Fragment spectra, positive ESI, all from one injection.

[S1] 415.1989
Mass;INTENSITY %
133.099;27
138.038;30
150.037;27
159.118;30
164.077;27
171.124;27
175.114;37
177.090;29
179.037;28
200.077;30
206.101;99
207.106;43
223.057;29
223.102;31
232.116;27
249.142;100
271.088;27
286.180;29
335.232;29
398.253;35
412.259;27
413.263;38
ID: Ion formula probably C23H33ClNaO3+. This ion alone may not settle the call. Elutes at 5.7 min.

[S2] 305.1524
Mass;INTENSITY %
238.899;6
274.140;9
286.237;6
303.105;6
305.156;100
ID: Ion formula probably C16H22ClN4+. This scan alone may not settle the call. Elutes at 10.1 min.

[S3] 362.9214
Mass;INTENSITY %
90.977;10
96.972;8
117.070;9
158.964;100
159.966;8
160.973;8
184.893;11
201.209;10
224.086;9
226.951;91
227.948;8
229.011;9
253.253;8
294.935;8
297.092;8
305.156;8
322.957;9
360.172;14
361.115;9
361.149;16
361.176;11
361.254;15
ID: Likely inorganic or metal-containing ion. (p = 0.80). Elutes at 11.1 min.

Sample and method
Organism: Cyanobacteria
MS platform: maXis
Preparation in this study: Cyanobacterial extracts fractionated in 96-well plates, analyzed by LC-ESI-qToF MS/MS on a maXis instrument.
Method: LC-ESI-qToF MS/MS, maXis
Project: Cyanobacteria
Repository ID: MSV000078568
